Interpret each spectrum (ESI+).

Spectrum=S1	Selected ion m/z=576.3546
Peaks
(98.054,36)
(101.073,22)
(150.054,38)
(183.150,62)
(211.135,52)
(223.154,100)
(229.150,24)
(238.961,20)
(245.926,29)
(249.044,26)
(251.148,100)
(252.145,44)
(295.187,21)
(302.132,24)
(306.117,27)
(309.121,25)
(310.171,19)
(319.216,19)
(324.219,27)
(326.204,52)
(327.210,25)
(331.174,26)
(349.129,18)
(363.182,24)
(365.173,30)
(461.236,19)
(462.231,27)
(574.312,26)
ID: Likely formula C28H45N7O6 ([M+H]+, ion C28H46N7O6+). Likely class: Polypeptides. A better scan would help confirm this. Eluted at 2.7 min.
Ranked candidates for C28H45N7O6 [M+H]+: 0.30 CC(C)CC(NC(=O)C1CCCN1C(=O)C(CC(C)C)NC(=O)C(N)Cc1cnc[nH]1)C(=O)N1CCCC1C(=O)O; 0.03 CCC(C)C(NC(=O)C1CCCN1C(=O)C(NC(=O)C(N)Cc1cnc[nH]1)C(C)CC)C(=O)N1CCCC1C(=O)O (in silico); 0.03 CCC(C)C(NC(=O)C(N)Cc1cnc[nH]1)C(=O)N1CCCC1C(=O)NC(CC(C)C)C(=O)N1CCCC1C(=O)O (in silico); 0.64 something else
Assigned peaks: 150.054: C8H8NO2+; 183.150: C10H19N2O+; 310.171: C10H24N5O6+; 319.216: C22H27N2+; 363.182: C20H27O6+; 365.173: C18H25N2O6+; 461.236: C23H33N4O6+; 462.231: C22H32N5O6+

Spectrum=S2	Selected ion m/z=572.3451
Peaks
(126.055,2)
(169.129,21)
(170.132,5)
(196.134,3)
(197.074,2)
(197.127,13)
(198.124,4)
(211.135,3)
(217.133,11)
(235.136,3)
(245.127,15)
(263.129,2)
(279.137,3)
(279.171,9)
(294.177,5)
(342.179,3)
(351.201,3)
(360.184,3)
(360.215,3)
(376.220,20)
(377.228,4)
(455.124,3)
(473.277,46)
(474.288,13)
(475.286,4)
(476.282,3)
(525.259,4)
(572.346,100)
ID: [M+H]+ of C30H45N5O6; a weak lead is CC(C)CC(NC(=O)C(Cc1ccccc1)NC(=O)C1CCCN1C(=O)C1CCCN1C(=O)C(N)C(C)C)C(=O)O or something close to it. Likely class: Polypeptides. Eluted at 3.4 min.
Ranked candidates for C30H45N5O6 [M+H]+: 0.51 CC(C)CC(NC(=O)C(Cc1ccccc1)NC(=O)C1CCCN1C(=O)C1CCCN1C(=O)C(N)C(C)C)C(=O)O; 0.05 CCC(C)C(NC(=O)C(Cc1ccccc1)NC(=O)C1CCCN1C(=O)C1CCCN1C(=O)C(N)C(C)C)C(=O)O (in silico); 0.44 something else
Assigned peaks: 126.055: C6H8NO2+; 196.134: C11H18NO2+; 197.127: C10H17N2O2+; 198.124: C9H16N3O2+; 217.133: C13H17N2O+; 245.127: C14H17N2O2+; 279.137: C19H19O2+; 351.201: C17H27N4O4+; 360.184: C14H26N5O6+; 473.277: C25H37N4O5+; 475.286: C25H39N4O5+; 476.282: C24H38N5O5+; 572.346: precursor

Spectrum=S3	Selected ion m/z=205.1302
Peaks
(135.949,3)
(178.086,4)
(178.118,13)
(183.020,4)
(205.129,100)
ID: Ion formula probably C10H18N2NaO+. A better scan would help confirm this. Eluted at 3.2 min.
Assigned peaks: 178.118: C9H17NNaO+; 205.129: precursor

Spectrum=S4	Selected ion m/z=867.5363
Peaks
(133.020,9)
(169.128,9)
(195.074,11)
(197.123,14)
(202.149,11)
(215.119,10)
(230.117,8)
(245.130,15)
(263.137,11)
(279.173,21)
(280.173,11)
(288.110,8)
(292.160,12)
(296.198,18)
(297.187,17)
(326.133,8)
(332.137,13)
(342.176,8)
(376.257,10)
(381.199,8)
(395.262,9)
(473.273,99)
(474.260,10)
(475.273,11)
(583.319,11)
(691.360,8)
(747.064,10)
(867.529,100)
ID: Likely formula C45H70N8O9 ([M+H]+, ion C45H71N8O9+). A better scan would help confirm this. Eluted at 3.9 min.
Assigned peaks: 292.160: C10H22N5O5+; 867.529: precursor

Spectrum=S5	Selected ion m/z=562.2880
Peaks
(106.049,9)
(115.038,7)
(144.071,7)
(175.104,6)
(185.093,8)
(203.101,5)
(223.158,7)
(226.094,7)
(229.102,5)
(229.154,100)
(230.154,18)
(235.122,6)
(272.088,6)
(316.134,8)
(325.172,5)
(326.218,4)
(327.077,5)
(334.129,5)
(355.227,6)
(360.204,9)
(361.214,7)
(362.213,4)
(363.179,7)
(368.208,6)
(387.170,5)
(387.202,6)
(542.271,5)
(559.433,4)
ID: Likely formula C24H43N5O8S ([M+H]+, ion C24H44N5O8S+). A better scan would help confirm this. Eluted at 2.8 min.
Assigned peaks: 106.049: C3H8NO3+; 115.038: C5H7O3+; 185.093: C8H13N2O3+; 203.101: C8H15N2O4+; 223.158: C8H23N4OS+; 229.154: C11H21N2O3+; 316.134: C13H22N3O4S+

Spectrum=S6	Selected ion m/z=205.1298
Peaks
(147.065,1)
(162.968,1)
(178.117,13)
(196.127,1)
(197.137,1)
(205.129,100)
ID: Ion formula probably C10H18N2NaO+. A better scan would help confirm this. Eluted at 3.2 min.

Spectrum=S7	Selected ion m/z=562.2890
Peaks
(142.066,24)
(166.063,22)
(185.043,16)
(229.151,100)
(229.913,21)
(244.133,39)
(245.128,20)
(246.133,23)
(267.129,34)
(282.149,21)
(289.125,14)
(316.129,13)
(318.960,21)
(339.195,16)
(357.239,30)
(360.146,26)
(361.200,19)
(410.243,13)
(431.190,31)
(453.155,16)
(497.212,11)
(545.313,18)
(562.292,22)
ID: Likely formula C24H43N5O8S ([M+H]+, ion C24H44N5O8S+). A better scan would help confirm this. Eluted at 2.8 min.
Assigned peaks: 142.066: C10H8N+; 431.190: C18H31N4O6S+; 562.292: precursor

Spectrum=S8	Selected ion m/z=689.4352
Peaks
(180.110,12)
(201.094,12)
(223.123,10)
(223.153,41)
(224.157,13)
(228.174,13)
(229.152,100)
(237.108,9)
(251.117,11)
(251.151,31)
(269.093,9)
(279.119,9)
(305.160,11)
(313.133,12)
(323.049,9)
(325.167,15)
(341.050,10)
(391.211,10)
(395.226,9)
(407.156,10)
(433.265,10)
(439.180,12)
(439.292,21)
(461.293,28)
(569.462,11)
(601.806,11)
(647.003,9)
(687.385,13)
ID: Likely formula C34H56N8O7 ([M+H]+, ion C34H57N8O7+). A better scan would help confirm this. Eluted at 3.3 min.
Ranked candidates for C34H56N8O7 [M+H]+: 0.22 CC(C)CC(NC(=O)C1CCCN1C(=O)C(CC(C)C)NC(=O)C1CCCN1C(=O)C(CC(C)C)NC(=O)C(N)Cc1cnc[nH]1)C(=O)O; 0.78 something else
Assigned peaks: 228.174: C16H22N+; 251.117: C16H15N2O+; 407.156: C18H23N4O7+

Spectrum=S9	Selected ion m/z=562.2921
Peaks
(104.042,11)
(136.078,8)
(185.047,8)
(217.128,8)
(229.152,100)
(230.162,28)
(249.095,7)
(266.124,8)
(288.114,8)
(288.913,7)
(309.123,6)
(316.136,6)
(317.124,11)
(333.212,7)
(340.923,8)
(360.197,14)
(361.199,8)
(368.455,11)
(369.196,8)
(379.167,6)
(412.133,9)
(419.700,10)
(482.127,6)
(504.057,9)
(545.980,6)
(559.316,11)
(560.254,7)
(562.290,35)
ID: Likely formula C24H43N5O8S ([M+H]+, ion C24H44N5O8S+). A better scan would help confirm this. Eluted at 2.7 min.
Assigned peaks: 136.078: C5H14NOS+; 217.128: C8H17N4O3+; 316.136: C14H22NO7+; 562.290: precursor

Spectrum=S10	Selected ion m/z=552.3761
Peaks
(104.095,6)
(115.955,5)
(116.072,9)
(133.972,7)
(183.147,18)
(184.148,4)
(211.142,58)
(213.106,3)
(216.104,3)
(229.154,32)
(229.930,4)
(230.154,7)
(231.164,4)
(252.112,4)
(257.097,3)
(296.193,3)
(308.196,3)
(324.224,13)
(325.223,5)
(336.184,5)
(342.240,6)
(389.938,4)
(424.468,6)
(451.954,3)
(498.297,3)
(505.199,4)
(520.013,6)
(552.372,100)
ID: Ion formula probably C28H50N5O6+. Eluted at 3.5 min.
Ranked candidates for C28H49N5O6 [M+H]+: 0.13 CCC(C)C(N)C(=O)N1CCCC1C(=O)NC(C(=O)N1CCCC1C(=O)NC(C(=O)O)C(C)CC)C(C)CC (in silico); 0.87 something else
Assigned peaks: 116.072: C5H10NO2+; 133.972: C2NO6+; 229.154: C11H21N2O3+; 252.112: C15H14N3O+; 257.097: C19H13O+; 308.196: C16H26N3O3+; 325.223: C16H29N4O3+; 336.184: C12H26N5O6+; 552.372: precursor

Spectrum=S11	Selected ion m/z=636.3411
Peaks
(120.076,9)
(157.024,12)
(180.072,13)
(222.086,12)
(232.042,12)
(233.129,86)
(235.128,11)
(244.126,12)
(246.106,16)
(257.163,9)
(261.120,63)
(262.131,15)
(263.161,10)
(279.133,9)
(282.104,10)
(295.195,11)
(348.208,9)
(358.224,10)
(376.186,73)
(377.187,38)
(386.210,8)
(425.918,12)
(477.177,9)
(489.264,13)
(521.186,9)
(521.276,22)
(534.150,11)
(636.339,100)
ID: Likely formula C34H45N5O7 ([M+H]+, ion C34H46N5O7+). A better scan would help confirm this. Eluted at 3.1 min.
Assigned peaks: 120.076: C3H10N3O2+; 157.024: C5H5N2O4+; 222.086: C10H12N3O3+; 235.128: C9H19N2O5+; 279.133: C14H19N2O4+; 295.195: C11H27N4O5+; 377.187: C23H25N2O3+; 477.177: C25H25N4O6+; 521.276: C29H37N4O5+; 636.339: precursor

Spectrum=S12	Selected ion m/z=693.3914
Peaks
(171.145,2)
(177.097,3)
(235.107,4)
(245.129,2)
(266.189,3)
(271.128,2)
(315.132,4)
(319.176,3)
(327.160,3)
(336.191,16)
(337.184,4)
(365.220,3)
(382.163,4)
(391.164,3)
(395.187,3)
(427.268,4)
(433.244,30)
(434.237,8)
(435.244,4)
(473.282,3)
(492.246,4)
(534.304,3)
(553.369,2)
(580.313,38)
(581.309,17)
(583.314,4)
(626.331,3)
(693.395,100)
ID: Likely formula C35H54N6O7 ([M+Na]+, ion C35H54N6NaO7+). Likely class: Polypeptides. This ion alone may not settle the call. Eluted at 3.5 min.

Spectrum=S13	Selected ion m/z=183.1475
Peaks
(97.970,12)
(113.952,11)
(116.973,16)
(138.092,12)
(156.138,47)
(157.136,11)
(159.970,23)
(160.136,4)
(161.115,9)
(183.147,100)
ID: Ion formula probably C10H19N2O+. Possibly formed in the source. Eluted at 3.8 min.

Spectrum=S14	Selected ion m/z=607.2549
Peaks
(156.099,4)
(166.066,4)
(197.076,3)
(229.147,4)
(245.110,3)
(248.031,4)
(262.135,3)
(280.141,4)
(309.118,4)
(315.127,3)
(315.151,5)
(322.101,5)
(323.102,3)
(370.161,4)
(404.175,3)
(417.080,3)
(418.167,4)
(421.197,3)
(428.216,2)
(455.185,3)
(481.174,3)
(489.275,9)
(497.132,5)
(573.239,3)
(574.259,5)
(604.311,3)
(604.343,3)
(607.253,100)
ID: Precursor loses C8H13NO5 to 404.175. Eluted at 3.2 min.

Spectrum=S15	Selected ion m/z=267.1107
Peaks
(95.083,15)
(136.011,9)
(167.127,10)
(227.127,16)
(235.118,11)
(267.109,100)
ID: Ion formula probably C16H15N2O2+. A better scan would help confirm this. Eluted at 2.7 min.

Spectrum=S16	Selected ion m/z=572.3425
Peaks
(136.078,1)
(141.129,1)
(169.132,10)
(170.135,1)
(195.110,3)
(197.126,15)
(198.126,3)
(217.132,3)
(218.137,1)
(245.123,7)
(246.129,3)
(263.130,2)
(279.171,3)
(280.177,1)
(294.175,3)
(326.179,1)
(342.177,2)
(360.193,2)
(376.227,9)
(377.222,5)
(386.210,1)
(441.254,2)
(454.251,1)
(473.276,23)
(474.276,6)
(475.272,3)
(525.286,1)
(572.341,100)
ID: [M+H]+ of C30H45N5O6; a weak lead is CC(C)CC(NC(=O)C(Cc1ccccc1)NC(=O)C1CCCN1C(=O)C1CCCN1C(=O)C(N)C(C)C)C(=O)O or something close to it. Likely class: Polypeptides. Eluted at 3.4 min.
Ranked candidates for C30H45N5O6 [M+H]+: 0.30 CC(C)CC(NC(=O)C(Cc1ccccc1)NC(=O)C1CCCN1C(=O)C1CCCN1C(=O)C(N)C(C)C)C(=O)O; 0.03 CCC(C)C(NC(=O)C(Cc1ccccc1)NC(=O)C1CCCN1C(=O)C1CCCN1C(=O)C(N)C(C)C)C(=O)O (in silico); 0.67 something else
Assigned peaks: 169.132: C9H17N2O+; 198.126: C14H16N+; 217.132: C13H17N2O+; 245.123: C9H17N4O4+; 263.130: C16H15N4+; 294.175: C10H24N5O5+; 326.179: C14H24N5O4+; 360.193: C19H26N3O4+; 376.227: C25H30NO2+; 386.210: C21H28N3O4+; 441.254: C29H33N2O2+; 454.251: C29H32N3O2+; 473.276: C25H37N4O5+; 475.272: C28H35N4O3+; 572.341: precursor

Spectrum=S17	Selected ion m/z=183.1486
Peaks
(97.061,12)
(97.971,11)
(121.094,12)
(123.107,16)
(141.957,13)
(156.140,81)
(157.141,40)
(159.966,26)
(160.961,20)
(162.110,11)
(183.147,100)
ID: Ion formula probably C10H19N2O+. This spectrum alone may not be enough to confirm it. Some main peaks are unassigned, so the spectrum may be mixed. Eluted at 3.5 min.

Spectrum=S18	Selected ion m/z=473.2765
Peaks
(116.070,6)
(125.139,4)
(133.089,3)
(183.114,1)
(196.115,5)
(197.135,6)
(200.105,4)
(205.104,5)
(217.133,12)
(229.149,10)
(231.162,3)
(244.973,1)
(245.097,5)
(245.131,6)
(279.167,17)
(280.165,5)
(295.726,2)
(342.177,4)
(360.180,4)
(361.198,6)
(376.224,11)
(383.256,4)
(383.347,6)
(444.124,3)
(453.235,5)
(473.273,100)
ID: Likely formula C25H36N4O5 ([M+H]+, ion C25H37N4O5+). A better scan would help confirm this. Eluted at 3.1 min.
Assigned peaks: 116.070: C5H10NO2+; 183.114: C9H15N2O2+; 217.133: C13H17N2O+; 245.097: C18H13O+; 245.131: C19H17+; 280.165: C14H22N3O3+; 342.177: C19H24N3O3+; 360.180: C20H26NO5+; 376.224: C20H30N3O4+; 473.273: precursor

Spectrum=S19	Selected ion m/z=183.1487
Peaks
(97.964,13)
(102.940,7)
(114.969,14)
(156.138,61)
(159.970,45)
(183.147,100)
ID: Ion formula probably C10H19N2O+. Possibly formed in the source. Eluted at 3.8 min.

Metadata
Sample origin: Staphylococcus aureus
MS platform: maXis
Preparation in this study: Extraction with 50/50 ethyl acetate/methanol, cleanup on Oasis HLB SPE cartridges (30 mg), LC-MS/MS on a maXis instrument.
Clinical group: atopic dermatitis
Extract: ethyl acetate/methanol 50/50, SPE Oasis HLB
Material: bacterial isolate extract
Dataset: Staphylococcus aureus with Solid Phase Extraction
Tags: metabolomics, LC-MS
